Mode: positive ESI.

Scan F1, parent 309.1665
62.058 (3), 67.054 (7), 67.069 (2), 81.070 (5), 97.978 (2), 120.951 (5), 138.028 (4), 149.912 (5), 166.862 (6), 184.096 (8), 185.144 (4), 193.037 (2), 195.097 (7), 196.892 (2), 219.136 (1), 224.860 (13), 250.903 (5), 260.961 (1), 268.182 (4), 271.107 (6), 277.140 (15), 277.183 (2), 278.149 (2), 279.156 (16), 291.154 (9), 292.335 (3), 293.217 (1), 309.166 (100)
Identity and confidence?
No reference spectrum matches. No formula scored well. Precursor loses CH2O to 279.156, CH4O to 277.140. By mass alone: 81.070 C6H9+, 67.054 C5H7+. Observed at 799 s.

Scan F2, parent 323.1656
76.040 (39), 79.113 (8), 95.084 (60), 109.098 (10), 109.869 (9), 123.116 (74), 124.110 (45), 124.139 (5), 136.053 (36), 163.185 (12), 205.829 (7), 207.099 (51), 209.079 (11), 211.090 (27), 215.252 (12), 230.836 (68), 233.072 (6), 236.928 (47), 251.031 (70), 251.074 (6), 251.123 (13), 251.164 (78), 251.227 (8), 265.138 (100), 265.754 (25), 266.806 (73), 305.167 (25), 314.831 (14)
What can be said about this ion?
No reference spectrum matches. No formula scored well. By mass alone: 123.116 C9H15+, 76.040 C2H6NO2+. Observed at 799 s.

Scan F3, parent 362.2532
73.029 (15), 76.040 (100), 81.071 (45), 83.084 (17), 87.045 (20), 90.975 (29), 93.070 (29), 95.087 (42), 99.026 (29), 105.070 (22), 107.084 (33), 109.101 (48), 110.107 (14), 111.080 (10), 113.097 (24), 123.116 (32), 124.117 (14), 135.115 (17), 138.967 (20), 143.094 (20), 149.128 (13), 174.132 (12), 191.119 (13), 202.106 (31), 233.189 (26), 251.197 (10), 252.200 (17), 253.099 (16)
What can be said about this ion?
Ion formula probably C18H36NO6+. Confidence 0.58. Observed at 798 s.
Peaks: m/z 73.029 C3H5O2+ | m/z 81.071 C6H9+ | m/z 93.070 C7H9+ | m/z 105.070 C8H9+ | m/z 109.101 C8H13+ | m/z 111.080 C7H11O+ | m/z 113.097 C7H13O+ | m/z 202.106 C9H16NO4+ | m/z 233.189 C16H25O+

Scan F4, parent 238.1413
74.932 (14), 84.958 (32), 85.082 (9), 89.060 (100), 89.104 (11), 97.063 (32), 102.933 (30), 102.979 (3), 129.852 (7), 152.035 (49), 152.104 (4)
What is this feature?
Ion formula probably C11H21NNaO3+. Some main peaks are unassigned, so the spectrum may be mixed. Observed at 801 s.

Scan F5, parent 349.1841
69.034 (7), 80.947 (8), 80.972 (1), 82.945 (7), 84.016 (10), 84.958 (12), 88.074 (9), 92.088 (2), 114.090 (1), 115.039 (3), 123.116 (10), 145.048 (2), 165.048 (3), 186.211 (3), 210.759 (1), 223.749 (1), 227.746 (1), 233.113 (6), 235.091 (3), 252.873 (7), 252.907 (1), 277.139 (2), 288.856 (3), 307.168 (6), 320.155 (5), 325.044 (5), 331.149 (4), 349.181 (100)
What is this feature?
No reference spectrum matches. No formula scored well. By mass alone: 123.116 C9H15+, 115.039 C5H7O3+. Observed at 799 s.

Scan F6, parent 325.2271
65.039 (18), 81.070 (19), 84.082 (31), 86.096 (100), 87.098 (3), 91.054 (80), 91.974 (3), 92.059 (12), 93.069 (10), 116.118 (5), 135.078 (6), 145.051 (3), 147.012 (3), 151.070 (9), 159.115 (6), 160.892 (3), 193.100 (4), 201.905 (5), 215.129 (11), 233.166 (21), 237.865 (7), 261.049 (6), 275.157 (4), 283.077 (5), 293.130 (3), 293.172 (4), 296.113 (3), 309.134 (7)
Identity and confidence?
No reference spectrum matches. No formula scored well. By mass alone: 116.118 C5H14N3+, 93.069 C7H9+, 91.054 C7H7+, 86.096 C5H12N+, 81.070 C6H9+, 65.039 C5H5+. Commonly read as 91.054 (benzyl or tropylium), 86.096 (leucine or isoleucine immonium), though other structures fit. Observed at 810 s.

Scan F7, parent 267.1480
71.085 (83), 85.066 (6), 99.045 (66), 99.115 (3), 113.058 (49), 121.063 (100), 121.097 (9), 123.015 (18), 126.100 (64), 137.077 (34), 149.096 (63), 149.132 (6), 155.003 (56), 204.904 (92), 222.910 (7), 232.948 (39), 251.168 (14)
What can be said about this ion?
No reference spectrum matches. No formula scored well. By mass alone: 149.132 C11H17+, 121.097 C4H13N2O2+. Observed at 805 s.

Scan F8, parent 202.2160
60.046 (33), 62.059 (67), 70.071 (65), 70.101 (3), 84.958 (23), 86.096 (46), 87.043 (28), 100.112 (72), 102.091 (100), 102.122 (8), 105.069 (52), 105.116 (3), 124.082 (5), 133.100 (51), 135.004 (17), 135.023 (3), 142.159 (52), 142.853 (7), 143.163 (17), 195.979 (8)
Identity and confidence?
Likely formula C12H27NO ([M+H]+, ion C12H28NO+). Observed at 797 s.

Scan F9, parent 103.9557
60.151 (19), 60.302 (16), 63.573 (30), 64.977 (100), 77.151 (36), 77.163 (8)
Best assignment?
Likely inorganic or metal-containing ion. This scan alone may not settle the call. Confidence 0.77. Observed at 809 s.

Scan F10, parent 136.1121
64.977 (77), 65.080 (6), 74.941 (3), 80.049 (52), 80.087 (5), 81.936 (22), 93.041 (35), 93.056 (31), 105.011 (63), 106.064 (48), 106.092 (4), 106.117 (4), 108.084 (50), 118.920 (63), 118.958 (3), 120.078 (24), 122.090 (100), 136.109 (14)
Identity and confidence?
Ion formula probably C9H14N+. Some main peaks are unassigned, so the spectrum may be mixed. Observed at 807 s.

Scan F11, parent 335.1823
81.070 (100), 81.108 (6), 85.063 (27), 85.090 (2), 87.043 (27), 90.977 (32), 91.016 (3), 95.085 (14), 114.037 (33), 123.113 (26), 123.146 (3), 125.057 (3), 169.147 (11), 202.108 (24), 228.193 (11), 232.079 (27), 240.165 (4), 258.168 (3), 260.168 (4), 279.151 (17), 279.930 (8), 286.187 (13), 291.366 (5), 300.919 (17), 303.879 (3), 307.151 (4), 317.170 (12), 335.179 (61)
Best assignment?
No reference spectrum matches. No formula scored well. By mass alone: 95.085 C7H11+, 87.043 C4H7O2+, 81.070 C6H9+. Observed at 807 s.

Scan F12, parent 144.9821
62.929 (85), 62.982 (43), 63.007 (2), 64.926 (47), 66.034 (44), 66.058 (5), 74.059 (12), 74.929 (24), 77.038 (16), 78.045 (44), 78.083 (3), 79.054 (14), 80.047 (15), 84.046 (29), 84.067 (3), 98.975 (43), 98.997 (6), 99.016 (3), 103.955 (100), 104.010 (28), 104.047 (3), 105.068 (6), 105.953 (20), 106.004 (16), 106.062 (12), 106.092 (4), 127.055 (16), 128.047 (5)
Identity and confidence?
Likely inorganic or metal-containing ion. This scan alone may not settle the call. Confidence 0.78. Observed at 804 s.

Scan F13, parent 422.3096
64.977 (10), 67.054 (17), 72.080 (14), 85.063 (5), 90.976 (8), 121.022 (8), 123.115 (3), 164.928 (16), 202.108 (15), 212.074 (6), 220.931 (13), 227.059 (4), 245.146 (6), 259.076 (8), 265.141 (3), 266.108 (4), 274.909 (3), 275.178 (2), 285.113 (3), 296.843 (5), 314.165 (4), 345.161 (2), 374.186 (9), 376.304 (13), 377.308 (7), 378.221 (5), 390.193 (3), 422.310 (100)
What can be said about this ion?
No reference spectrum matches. No formula scored well. Precursor loses CH2O2 to 376.304. By mass alone: 67.054 C5H7+. Observed at 796 s.

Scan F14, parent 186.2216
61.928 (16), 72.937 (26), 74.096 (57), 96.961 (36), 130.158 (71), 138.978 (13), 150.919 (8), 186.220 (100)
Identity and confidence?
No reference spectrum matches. No formula scored well. Precursor loses C4H8 to 130.158. By mass alone: 74.096 C4H12N+. Observed at 810 s.

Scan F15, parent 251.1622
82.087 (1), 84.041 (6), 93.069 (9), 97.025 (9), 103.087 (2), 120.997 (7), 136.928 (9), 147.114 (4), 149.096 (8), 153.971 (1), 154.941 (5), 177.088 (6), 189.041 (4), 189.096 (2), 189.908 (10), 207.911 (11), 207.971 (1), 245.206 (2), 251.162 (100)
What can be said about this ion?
Ion formula probably C13H24NaO3+. This scan alone may not settle the call. Observed at 804 s.

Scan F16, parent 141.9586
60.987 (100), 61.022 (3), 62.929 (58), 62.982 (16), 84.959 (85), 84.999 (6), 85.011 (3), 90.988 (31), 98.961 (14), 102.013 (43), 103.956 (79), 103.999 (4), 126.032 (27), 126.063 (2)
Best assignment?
Likely inorganic or metal-containing ion. Confidence 0.80. Observed at 810 s.

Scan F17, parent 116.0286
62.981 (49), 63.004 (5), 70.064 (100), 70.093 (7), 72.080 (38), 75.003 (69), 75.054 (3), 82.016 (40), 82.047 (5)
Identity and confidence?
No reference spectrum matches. No formula scored well. Observed at 815 s.

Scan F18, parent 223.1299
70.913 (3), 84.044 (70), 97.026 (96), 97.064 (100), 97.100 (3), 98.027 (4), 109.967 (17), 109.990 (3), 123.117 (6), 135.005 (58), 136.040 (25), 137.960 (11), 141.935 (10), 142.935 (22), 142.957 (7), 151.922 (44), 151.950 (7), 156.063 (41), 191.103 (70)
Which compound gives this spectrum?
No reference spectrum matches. No formula scored well. Precursor loses CH4O to 191.103. By mass alone: 123.117 C9H15+. Observed at 807 s.

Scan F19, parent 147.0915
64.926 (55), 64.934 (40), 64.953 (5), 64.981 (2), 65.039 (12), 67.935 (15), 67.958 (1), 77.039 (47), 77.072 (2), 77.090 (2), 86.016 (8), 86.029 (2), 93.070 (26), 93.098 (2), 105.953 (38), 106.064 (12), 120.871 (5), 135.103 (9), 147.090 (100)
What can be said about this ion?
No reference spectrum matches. No formula scored well. By mass alone: 93.070 C7H9+, 77.039 C6H5+, 65.039 C5H5+. Observed at 799 s.

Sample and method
Organism or sample type: Homo sapiens
MS platform: 6540 Q-TOF LC/MS
Time: 16 h
Treatment: anti-CD3/CD28 antibodies
Material: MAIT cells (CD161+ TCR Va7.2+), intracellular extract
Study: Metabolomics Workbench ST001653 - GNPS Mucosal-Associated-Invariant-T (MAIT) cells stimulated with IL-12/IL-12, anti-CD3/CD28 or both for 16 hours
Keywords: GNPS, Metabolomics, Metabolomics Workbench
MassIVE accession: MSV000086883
